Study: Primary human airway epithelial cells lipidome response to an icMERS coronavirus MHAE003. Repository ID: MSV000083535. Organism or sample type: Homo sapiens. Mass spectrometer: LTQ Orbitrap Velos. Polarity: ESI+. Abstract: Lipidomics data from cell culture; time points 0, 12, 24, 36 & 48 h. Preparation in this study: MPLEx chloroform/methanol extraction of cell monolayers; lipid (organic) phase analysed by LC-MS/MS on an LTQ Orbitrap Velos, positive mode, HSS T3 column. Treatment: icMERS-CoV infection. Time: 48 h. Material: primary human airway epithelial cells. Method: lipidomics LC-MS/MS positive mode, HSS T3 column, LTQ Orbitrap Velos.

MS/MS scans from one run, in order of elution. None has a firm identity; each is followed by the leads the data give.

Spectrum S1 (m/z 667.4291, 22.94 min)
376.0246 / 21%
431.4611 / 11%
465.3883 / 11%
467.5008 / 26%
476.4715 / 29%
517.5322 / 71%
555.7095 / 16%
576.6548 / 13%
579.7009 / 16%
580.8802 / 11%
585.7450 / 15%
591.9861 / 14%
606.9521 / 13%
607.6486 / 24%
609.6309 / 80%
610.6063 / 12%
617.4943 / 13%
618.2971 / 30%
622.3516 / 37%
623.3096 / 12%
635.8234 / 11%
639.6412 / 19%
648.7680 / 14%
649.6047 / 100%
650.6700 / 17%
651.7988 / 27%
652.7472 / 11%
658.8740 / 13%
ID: Ion formula probably C39H59N2O7+. Another ion of the same compound would help confirm this. Some main peaks are unassigned, so the spectrum may be mixed.

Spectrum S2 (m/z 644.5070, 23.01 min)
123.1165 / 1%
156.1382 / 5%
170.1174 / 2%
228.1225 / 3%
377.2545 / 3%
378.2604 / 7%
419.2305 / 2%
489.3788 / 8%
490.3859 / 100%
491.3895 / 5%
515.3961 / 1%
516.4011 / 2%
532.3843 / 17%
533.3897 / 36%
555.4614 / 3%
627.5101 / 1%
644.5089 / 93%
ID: Reads as inorganic or metal-containing ion. A better scan would help confirm this. (p = 0.71)

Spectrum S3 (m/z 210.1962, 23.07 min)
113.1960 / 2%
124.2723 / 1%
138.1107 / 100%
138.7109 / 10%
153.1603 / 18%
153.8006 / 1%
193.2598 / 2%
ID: The ion is C12H24N3+. A better scan would help confirm this. Some main peaks are unassigned, so the spectrum may be mixed.

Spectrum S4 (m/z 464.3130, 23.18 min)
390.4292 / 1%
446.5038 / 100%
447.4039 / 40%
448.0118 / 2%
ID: The ion is C23H47NO6P+. A better scan would help confirm this. Some main peaks are unassigned, so the spectrum may be mixed.

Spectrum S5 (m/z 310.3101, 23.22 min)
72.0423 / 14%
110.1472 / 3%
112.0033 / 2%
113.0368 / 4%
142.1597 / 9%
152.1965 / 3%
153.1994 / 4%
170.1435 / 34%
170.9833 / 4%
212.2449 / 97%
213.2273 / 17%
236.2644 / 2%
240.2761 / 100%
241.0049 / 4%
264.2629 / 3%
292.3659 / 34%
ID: Ion formula probably C20H40NO+. A better scan would help confirm this. Some main peaks are unassigned, so the spectrum may be mixed.

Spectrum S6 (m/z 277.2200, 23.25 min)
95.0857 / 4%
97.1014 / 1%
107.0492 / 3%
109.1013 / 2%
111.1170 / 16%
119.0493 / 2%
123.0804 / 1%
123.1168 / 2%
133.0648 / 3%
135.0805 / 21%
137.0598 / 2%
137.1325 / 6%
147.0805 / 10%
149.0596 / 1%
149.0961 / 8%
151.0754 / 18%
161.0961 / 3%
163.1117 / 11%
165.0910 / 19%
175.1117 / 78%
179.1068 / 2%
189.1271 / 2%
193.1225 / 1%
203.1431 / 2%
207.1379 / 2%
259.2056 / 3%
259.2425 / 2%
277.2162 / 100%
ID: Unassigned.

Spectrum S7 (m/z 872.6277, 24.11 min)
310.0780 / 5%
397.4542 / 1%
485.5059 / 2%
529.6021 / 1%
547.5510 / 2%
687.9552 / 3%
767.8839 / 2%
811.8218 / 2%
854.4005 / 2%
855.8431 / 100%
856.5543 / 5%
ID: The ion is C44H90NO15+. A better scan would help confirm this. Some main peaks are unassigned, so the spectrum may be mixed.

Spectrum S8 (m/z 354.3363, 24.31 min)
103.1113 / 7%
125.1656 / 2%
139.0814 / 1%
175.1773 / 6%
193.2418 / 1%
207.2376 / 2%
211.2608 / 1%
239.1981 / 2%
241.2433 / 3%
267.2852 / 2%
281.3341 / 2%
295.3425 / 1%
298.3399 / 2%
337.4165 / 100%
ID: Ion formula probably C22H44NO2+. Some main peaks are unassigned, so the spectrum may be mixed.

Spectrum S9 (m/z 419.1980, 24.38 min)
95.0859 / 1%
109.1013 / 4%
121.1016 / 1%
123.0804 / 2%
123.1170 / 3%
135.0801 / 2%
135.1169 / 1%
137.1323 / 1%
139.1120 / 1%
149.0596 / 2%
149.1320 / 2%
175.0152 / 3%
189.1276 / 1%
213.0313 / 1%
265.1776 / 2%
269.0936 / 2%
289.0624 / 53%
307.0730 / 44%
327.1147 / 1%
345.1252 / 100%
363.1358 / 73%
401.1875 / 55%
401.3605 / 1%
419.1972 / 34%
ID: Ion formula probably C23H32O5P+. (p = 0.68).
Peaks: 289.0624 C15H14O4P+; 307.0730 C15H16O5P+; 345.1252 C19H22O4P+; 363.1358 C19H24O5P+; 401.1875 C23H30O4P+; 419.1972 C23H32O5P+ precursor

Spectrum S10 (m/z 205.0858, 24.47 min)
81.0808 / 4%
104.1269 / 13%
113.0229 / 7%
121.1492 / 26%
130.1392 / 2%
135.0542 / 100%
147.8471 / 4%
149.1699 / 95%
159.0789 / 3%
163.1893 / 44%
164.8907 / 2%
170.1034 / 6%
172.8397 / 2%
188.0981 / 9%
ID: The ion is C12H13O3+. A better scan would help confirm this. Some main peaks are unassigned, so the spectrum may be mixed.

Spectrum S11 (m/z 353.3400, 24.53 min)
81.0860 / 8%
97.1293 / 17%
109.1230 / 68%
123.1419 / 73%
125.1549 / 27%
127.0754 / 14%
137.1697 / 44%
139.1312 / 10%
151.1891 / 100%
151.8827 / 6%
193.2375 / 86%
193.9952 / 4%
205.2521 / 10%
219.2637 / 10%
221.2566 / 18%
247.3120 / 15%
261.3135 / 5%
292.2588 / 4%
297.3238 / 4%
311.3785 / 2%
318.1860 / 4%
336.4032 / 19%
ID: The ion is C23H45O2+. A better scan would help confirm this. Some main peaks are unassigned, so the spectrum may be mixed.

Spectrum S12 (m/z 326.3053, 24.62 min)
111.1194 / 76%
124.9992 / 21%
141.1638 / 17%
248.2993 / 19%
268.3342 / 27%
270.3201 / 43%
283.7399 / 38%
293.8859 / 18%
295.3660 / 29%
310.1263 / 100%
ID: Ion formula probably C20H40NO2+. Some main peaks are unassigned, so the spectrum may be mixed.

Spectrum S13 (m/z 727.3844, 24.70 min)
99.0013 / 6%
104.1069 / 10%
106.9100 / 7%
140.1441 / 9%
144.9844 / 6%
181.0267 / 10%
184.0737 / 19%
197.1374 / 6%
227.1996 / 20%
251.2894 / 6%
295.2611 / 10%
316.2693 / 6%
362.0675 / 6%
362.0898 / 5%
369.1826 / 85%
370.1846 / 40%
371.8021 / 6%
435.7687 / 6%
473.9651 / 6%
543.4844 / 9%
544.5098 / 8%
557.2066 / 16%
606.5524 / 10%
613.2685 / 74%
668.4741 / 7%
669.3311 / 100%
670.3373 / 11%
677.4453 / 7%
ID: Low-mass fragments fit 140.1441 C9H18N+, 104.1069 C5H14NO+.

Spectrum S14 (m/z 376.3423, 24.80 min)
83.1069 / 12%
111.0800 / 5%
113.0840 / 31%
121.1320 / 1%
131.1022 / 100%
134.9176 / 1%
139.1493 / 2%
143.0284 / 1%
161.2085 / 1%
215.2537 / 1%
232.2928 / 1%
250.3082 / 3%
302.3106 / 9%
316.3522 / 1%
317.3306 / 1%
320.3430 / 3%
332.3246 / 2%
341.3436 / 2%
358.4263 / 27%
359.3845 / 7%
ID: Ion formula probably C21H46NO4+.

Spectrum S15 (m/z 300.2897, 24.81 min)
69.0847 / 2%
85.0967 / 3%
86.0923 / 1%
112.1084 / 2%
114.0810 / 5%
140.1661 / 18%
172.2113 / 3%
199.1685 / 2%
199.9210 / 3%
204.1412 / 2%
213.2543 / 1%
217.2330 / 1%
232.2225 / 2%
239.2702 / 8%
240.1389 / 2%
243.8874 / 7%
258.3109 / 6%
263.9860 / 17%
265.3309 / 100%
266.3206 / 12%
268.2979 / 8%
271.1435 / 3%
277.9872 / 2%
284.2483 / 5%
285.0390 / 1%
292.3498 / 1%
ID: The ion is C18H38NO2+. Some main peaks are unassigned, so the spectrum may be mixed.

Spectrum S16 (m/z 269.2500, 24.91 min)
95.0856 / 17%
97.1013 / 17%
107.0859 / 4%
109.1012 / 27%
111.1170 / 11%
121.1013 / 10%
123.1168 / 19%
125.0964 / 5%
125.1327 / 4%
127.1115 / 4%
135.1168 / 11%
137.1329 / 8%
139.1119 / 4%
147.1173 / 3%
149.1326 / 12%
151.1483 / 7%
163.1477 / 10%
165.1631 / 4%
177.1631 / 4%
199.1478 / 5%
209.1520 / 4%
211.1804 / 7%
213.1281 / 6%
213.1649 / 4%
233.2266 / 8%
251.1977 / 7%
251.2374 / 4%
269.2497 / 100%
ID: No confident match or formula.

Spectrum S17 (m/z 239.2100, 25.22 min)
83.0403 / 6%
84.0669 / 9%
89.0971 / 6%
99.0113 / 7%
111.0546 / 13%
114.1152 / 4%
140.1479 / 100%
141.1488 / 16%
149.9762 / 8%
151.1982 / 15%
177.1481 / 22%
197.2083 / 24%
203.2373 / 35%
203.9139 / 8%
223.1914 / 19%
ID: Ion formula probably C14H27N2O+. A better scan would help confirm this. Some main peaks are unassigned, so the spectrum may be mixed.

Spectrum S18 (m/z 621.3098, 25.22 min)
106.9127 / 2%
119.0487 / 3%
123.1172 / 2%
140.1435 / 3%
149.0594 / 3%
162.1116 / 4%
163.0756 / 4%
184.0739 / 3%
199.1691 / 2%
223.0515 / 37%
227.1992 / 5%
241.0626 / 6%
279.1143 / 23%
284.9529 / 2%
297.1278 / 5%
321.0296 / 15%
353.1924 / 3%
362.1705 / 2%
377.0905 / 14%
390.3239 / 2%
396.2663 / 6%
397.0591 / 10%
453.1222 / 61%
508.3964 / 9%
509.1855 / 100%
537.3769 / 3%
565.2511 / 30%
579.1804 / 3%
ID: Ion formula probably C33H51O7P2+. This spectrum alone may not be enough to confirm it. (p = 0.60).
Peaks: 223.0515 C11H12O3P+; 227.1992 C14H27O2+; 241.0626 C11H14O4P+; 279.1143 C15H20O3P+; 297.1278 C22H17O+; 377.0905 C15H23O7P2+; 397.0591 C17H19O7P2+; 453.1222 C21H27O7P2+; 509.1855 C25H35O7P2+; 565.2511 C29H43O7P2+

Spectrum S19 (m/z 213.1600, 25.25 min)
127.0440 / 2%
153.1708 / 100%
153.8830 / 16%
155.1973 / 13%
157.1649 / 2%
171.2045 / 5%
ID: The ion is C11H21N2O2+. A better scan would help confirm this. Some main peaks are unassigned, so the spectrum may be mixed.
